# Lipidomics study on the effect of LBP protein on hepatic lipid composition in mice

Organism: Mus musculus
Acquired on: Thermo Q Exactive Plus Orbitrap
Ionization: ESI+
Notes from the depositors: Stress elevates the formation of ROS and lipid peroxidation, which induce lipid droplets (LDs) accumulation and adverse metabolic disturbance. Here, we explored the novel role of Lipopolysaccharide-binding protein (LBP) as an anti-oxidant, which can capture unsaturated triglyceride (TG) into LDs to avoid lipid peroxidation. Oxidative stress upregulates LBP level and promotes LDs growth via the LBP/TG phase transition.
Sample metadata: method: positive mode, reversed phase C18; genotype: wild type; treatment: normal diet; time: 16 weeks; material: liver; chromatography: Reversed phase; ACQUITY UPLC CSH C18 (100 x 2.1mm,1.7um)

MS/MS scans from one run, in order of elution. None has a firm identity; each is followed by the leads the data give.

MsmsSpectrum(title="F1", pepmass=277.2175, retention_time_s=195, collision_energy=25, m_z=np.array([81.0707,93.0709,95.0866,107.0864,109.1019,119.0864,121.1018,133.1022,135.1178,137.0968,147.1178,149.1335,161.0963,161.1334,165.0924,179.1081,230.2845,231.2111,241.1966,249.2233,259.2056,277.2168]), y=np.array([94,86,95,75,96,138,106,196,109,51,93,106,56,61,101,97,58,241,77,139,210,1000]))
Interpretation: Precursor loses CO to 249.2233, 2 H2O to 241.1966. Fragments with one fitting formula: 161.1334 C12H17+, 149.1335 C11H17+, 147.1178 C11H15+, 135.1178 C10H15+, 133.1022 C10H13+, 121.1018 C9H13+, 119.0864 C9H11+, 109.1019 C8H13+, 107.0864 C8H11+, 95.0866 C7H11+, 93.0709 C7H9+, 81.0707 C6H9+.

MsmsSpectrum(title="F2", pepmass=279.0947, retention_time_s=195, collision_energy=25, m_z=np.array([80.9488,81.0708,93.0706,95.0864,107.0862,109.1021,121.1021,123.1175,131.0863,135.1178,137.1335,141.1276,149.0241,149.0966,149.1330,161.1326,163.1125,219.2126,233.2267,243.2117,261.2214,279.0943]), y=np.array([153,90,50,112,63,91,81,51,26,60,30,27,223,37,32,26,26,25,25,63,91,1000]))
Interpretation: Best ion formula, uncertain: C18H16OP+. This spectrum alone may not be enough to confirm it. The spectrum may be mixed.

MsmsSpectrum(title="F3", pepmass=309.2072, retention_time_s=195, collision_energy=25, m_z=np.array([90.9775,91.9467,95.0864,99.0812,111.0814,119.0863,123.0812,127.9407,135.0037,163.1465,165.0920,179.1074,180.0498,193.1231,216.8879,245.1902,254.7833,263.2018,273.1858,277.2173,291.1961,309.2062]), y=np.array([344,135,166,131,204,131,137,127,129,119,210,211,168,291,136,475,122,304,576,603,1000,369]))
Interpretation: Best ion formula, uncertain: C18H29O4+. This spectrum alone may not be enough to confirm it.

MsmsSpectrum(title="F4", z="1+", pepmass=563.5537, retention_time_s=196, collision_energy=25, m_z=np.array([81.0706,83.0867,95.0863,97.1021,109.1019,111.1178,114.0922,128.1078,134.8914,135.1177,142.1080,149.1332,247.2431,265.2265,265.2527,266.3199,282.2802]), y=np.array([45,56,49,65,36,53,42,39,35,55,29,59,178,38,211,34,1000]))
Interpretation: The ion is C36H71N2O2+.

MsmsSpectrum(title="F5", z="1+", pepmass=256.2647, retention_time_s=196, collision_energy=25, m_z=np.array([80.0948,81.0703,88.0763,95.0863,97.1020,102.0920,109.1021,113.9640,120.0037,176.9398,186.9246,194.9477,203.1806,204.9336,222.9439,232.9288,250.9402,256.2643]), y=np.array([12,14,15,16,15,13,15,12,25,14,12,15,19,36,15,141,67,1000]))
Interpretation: Reads as inorganic or metal-containing ion. Confidence 0.80.

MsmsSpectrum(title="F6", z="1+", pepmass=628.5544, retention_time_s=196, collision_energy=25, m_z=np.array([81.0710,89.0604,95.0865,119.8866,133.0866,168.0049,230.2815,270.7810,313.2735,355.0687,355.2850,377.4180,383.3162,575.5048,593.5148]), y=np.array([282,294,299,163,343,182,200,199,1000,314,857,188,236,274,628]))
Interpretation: The ion is C37H74NO6+. A better scan would help confirm this.

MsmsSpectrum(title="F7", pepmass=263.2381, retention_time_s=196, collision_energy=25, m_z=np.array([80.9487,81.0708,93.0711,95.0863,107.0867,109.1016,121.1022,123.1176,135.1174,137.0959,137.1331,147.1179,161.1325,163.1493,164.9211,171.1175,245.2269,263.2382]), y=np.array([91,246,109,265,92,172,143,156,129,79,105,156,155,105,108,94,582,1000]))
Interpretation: The ion is C18H31O+. Likely class: Fatty Acyls. Confidence 1.00.
Peak assignments: m/z 81.0708 C6H9+; m/z 93.0711 C7H9+; m/z 95.0863 C7H11+; m/z 107.0867 C8H11+; m/z 109.1016 C8H13+; m/z 121.1022 C9H13+; m/z 123.1176 C9H15+; m/z 135.1174 C10H15+; m/z 137.1331 C10H17+; m/z 147.1179 C11H15+; m/z 163.1493 C12H19+; m/z 263.2382 C18H31O+ (precursor)

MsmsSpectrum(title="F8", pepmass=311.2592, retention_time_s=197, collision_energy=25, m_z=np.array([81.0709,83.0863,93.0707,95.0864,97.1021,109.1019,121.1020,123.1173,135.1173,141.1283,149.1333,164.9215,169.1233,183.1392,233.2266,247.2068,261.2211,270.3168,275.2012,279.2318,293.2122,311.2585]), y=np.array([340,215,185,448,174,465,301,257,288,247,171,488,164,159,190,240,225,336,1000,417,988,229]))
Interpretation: Best ion formula, uncertain: C19H35O3+. This spectrum alone may not be enough to confirm it. Confidence 0.84. The spectrum may be mixed.
Peak assignments: m/z 81.0709 C6H9+; m/z 83.0863 C6H11+; m/z 93.0707 C7H9+; m/z 95.0864 C7H11+; m/z 97.1021 C7H13+; m/z 109.1019 C8H13+; m/z 121.1020 C9H13+; m/z 123.1173 C9H15+; m/z 135.1173 C10H15+; m/z 141.1283 C9H17O+; m/z 149.1333 C11H17+; m/z 169.1233 C10H17O2+; m/z 183.1392 C11H19O2+; m/z 247.2068 C17H27O+; m/z 311.2585 C19H35O3+ (precursor)
